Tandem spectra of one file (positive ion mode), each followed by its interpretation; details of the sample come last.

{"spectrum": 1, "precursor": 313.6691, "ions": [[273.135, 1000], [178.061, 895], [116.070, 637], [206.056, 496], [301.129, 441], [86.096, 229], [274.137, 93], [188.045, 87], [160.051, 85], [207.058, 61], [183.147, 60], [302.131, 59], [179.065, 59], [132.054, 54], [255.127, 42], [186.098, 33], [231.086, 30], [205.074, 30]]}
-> Fragments with one fitting formula: 86.096 C5H12N+. Formula: undetermined. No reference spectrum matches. RT = 3.1 min

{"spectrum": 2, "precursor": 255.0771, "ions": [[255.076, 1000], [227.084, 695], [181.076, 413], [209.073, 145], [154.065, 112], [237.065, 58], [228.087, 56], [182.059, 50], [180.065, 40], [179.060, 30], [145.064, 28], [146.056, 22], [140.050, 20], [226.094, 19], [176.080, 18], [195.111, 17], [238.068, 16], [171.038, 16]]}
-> Losses from the precursor: C2H2O3 to 181.076. The ion is C14H11N2O3+. A better scan would help confirm this. RT = 3.2 min

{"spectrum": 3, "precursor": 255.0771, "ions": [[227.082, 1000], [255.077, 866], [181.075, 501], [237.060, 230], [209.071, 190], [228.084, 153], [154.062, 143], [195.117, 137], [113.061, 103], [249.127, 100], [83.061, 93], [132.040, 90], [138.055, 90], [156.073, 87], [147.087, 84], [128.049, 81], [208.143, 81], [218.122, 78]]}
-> Losses from the precursor: CO to 227.082, CH2O2 to 209.071, C2H2O3 to 181.075. Peaks explained: 227.082 C13H11N2O2+, 209.071 C13H9N2O+, 181.075 C12H9N2+. Likely formula C14H10N2O3 ([M+H]+, ion C14H11N2O3+). (p = 0.78). RT = 3.2 min

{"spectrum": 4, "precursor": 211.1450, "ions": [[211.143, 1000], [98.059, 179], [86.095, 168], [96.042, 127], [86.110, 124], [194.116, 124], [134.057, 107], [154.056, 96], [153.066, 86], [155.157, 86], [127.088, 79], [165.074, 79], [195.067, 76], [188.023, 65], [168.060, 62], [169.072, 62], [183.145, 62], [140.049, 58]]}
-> Fragments: 194.116 C11H16NO2+, 153.066 C7H9N2O2+, 98.059 C5H8NO+, 86.095 C5H12N+. Likely formula C11H18N2O2 ([M+H]+, ion C11H19N2O2+). RT = 3.2 min

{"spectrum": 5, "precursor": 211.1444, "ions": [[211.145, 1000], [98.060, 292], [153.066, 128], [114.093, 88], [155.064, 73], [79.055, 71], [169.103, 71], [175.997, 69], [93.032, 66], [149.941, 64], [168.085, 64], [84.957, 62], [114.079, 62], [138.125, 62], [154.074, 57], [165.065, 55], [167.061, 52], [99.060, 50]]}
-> Likely formula C11H18N2O2 ([M+H]+, ion C11H19N2O2+). (p = 0.88). RT = 3.3 min.
Structure candidates for C11H18N2O2 [M+H]+, most likely first: Cyclo(proline-leucine), CC(C)CC1NC(=O)C2CCCN2C1=O (43%); O=C1CCCCCN2C(=O)CCCC2N1 (4%); none of these (53%)

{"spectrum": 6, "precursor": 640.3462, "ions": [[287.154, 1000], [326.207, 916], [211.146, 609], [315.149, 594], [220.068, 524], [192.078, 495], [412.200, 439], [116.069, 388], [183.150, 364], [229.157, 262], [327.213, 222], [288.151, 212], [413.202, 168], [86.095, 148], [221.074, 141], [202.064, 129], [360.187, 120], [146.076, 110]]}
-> Peaks explained: 412.200 C21H26N5O4+, 315.149 C21H19N2O+, 229.157 C16H21O+, 211.146 C16H19+, 183.150 C10H19N2O+, 116.069 C5H10NO2+. Likely formula C32H45N7O7 ([M+H]+, ion C32H46N7O7+). Class: Carboxylic acids and derivatives. (p = 0.79). RT = 3.3 min

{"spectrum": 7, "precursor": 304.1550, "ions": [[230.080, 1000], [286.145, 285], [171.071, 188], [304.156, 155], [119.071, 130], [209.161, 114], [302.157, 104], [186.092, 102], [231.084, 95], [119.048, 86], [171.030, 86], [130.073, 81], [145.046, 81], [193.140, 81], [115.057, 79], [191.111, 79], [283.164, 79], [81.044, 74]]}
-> Losses from the precursor: H2O to 286.145. Fragments: 286.145 C17H20NO3+, 230.080 C13H12NO3+, 186.092 C12H12NO+, 119.071 C5H11O3+, 119.048 C8H7O+. Ion formula probably C17H22NO4+. (p = 0.87). RT = 3.4 min.
Structure candidates for C17H21NO4 [M+H]+, most likely first: Hydromorphinol, CN1CCC23c4c5ccc(O)c4OC2C(O)CCC3(O)C1C5 (11%); none of these (89%)

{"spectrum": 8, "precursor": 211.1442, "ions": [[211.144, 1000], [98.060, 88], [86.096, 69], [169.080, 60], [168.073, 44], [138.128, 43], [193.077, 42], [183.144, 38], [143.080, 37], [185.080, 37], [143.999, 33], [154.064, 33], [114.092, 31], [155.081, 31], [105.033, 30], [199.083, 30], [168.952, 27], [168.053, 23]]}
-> Losses from the precursor: C4H8 to 155.081, C5H8 to 143.080. Likely formula C11H18N2O2 ([M+H]+, ion C11H19N2O2+). RT = 3.4 min

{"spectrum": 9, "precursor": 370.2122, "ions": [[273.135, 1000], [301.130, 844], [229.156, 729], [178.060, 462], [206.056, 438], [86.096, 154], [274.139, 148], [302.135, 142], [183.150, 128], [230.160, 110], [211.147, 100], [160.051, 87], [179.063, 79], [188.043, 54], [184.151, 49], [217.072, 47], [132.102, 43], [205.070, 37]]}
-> Ion formula probably C21H28N3O3+. Another ion of the same compound would help confirm this. (p = 0.57). RT = 3.4 min

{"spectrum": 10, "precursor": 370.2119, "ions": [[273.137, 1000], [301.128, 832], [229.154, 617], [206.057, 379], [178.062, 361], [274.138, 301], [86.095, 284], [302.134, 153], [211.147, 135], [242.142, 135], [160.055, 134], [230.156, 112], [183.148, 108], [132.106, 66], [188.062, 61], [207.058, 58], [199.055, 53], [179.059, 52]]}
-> Ion formula probably C21H28N3O3+. Another ion of the same compound would help confirm this. (p = 0.58). RT = 3.4 min

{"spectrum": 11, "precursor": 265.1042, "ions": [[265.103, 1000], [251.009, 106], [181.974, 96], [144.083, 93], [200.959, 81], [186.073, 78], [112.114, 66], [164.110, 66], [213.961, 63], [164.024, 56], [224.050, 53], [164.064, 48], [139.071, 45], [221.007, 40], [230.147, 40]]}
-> Ion formula probably C12H18NaO5+. Another ion of the same compound would help confirm this. RT = 3.5 min

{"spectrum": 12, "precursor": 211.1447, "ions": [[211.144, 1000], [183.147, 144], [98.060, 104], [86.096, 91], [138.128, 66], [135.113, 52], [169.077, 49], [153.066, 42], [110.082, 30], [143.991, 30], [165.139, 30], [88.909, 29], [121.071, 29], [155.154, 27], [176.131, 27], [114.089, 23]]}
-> Losses from the precursor: CH2O2 to 165.139. Fragments: 183.147 C10H19N2O+, 138.128 C9H16N+, 98.060 C5H8NO+, 86.096 C5H12N+. Likely Cyclo(proline-leucine), CC(C)CC1NC(=O)C2CCCN2C1=O or a close isomer (C11H18N2O2, [M+H]+). Class: Carboxylic acids and derivatives. (p = 0.88). RT = 3.5 min.
Structure candidates for C11H18N2O2 [M+H]+, most likely first: Cyclo(proline-leucine), CC(C)CC1NC(=O)C2CCCN2C1=O (88%); none of these (12%)

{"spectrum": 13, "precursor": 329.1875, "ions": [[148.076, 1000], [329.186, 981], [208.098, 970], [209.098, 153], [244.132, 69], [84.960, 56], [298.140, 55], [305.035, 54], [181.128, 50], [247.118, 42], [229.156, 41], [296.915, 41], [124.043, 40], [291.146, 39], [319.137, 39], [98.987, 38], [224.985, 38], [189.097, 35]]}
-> Fragments: 298.140 C18H20NO3+, 244.132 C15H18NO2+, 148.076 C9H10NO+. Ion formula probably C19H25N2O3+. (p = 0.67). RT = 3.6 min

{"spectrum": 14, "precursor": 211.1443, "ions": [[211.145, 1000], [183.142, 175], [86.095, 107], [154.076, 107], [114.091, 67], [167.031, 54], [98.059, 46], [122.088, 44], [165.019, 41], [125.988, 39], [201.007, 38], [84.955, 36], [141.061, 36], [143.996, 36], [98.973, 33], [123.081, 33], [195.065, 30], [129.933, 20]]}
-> The ion is C11H19N2O2+. A better scan would help confirm this. RT = 3.6 min

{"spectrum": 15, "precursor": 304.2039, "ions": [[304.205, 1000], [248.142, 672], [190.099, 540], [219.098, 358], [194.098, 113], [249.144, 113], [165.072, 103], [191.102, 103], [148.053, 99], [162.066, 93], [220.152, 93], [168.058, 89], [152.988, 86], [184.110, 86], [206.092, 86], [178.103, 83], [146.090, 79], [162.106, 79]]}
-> Losses from the precursor: C4H8 to 248.142. Fragments with one fitting formula: 146.090 C5H12N3O2+. Formula: undetermined. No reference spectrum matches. RT = 3.6 min

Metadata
Organism: Escherichia coli
Acquired on: maXis 4G
This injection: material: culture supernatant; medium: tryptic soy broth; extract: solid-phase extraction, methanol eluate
Title: AMG Bloom Attack
